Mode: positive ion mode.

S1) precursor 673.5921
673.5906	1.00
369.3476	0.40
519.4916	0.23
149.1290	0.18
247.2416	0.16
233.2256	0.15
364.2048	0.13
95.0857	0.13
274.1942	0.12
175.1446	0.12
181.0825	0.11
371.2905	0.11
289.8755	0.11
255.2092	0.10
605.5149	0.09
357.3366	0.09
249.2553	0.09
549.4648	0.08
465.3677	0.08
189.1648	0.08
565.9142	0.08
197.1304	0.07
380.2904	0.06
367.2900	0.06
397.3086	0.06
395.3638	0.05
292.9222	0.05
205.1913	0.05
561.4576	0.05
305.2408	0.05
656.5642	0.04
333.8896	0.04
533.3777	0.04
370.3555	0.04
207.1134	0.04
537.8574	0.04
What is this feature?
Ion formula probably C47H77O2+.

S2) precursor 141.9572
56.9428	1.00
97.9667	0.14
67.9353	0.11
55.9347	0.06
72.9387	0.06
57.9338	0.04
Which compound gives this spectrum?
Reads as inorganic or metal-containing ion.

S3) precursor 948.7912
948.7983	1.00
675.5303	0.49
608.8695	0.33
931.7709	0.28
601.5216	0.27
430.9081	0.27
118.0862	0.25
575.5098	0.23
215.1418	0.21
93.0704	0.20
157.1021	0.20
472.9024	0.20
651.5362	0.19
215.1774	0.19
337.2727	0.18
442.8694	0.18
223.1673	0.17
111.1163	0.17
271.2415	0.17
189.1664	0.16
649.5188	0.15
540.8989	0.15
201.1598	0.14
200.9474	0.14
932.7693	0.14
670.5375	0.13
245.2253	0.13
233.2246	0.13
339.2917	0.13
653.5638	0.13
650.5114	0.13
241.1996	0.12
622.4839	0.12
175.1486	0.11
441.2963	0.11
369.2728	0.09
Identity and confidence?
Fragments with one fitting formula: 118.0862 C5H12NO2+, 111.1163 C8H15+.

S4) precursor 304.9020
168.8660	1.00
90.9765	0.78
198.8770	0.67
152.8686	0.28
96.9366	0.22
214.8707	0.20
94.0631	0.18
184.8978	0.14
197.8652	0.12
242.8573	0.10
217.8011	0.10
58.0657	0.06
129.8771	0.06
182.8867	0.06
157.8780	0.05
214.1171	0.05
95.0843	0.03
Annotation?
Reads as inorganic or metal-containing ion.

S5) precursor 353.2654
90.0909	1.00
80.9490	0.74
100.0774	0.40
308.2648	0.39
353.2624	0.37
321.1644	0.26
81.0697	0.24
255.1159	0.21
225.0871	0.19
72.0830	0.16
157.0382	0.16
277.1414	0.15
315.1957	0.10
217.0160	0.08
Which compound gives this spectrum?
Fragments with one fitting formula: 90.0909 C4H12NO+, 81.0697 C6H9+.

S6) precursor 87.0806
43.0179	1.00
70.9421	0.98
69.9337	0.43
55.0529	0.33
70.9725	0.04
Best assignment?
Ion C5H11O+, likely [M+H]+ of C5H10O; structure open. Some main peaks are unassigned, so the spectrum may be mixed.

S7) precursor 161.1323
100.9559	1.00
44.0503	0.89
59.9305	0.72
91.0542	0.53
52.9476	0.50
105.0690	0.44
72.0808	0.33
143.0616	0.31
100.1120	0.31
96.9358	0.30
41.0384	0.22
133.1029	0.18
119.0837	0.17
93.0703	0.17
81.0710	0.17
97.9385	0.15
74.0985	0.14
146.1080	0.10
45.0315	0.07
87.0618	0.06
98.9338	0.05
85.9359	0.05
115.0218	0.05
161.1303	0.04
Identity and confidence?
Ion formula probably C12H17+. Some main peaks are unassigned, so the spectrum may be mixed.

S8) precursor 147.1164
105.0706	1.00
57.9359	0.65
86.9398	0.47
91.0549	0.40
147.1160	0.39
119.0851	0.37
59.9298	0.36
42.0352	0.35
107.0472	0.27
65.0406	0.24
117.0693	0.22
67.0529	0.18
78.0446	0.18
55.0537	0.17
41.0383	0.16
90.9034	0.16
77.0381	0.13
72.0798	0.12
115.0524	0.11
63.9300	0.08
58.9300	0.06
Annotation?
Ion formula probably C11H15+. This spectrum alone may not be enough to confirm it.

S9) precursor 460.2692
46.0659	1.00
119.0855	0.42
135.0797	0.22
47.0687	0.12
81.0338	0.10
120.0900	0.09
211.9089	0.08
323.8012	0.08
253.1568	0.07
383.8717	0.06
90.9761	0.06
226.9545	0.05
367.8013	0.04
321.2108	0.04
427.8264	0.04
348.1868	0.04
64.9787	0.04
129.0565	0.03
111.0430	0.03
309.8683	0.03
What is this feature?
Fragments with one fitting formula: 119.0855 C9H11+, 81.0338 C5H5O+.

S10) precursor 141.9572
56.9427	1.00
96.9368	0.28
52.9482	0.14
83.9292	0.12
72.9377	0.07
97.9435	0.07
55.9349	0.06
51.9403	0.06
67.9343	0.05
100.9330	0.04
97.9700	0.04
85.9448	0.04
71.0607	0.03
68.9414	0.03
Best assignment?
Reads as inorganic or metal-containing ion.

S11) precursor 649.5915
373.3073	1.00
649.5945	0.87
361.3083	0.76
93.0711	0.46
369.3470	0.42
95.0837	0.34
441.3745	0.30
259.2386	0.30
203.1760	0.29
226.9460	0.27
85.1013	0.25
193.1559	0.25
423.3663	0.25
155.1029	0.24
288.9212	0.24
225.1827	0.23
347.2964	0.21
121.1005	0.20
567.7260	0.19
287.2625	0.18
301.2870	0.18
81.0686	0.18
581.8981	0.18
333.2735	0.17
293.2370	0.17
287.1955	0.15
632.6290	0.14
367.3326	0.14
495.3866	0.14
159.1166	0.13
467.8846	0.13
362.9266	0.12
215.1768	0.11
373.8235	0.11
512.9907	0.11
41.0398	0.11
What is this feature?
Fragments with one fitting formula: 159.1166 C12H15+, 121.1005 C9H13+, 85.1013 C6H13+.

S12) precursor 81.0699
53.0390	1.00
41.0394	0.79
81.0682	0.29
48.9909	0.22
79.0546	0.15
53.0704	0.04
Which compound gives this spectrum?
Ion formula probably C6H9+.
Peak formulas, by exact mass: m/z 41.0394 C3H5+ (loss of C3H4) | m/z 53.0390 C4H5+ (loss of C2H4)

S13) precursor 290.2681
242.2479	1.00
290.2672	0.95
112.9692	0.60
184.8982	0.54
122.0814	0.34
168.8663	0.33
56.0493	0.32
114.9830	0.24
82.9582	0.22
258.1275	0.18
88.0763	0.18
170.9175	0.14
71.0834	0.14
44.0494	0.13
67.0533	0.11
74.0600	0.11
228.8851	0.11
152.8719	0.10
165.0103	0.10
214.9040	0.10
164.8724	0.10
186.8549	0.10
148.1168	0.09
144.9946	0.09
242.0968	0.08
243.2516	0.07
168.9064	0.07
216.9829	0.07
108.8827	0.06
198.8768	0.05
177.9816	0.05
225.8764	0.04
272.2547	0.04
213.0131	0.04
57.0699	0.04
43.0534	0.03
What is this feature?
Ion formula probably C16H36NO3+.

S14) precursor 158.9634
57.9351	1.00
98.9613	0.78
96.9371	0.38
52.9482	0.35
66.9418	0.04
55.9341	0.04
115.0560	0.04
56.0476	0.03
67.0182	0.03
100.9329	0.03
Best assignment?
Reads as inorganic or metal-containing ion.

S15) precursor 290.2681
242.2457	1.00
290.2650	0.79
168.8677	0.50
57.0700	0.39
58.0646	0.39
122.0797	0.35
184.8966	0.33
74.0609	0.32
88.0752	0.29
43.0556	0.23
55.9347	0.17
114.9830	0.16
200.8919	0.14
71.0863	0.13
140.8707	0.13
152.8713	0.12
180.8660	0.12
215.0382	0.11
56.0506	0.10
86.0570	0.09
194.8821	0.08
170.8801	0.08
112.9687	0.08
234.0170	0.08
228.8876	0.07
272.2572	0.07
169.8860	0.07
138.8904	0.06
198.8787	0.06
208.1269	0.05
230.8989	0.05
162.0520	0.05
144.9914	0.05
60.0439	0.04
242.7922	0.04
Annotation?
Fragments with one fitting formula: 88.0752 C4H10NO+, 58.0646 C3H8N+, 57.0700 C4H9+.

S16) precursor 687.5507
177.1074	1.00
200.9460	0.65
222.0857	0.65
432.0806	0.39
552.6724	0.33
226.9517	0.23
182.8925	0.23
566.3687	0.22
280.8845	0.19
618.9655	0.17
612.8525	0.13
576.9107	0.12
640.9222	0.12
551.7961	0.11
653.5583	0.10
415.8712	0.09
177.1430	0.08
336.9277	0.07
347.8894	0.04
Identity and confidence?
Reads as inorganic or metal-containing ion.

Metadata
Source: Homo sapiens
Mass spectrometer: 6545 Q-TOF LC/MS
Title: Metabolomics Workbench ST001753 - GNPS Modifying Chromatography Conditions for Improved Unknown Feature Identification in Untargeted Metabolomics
Keywords: GNPS
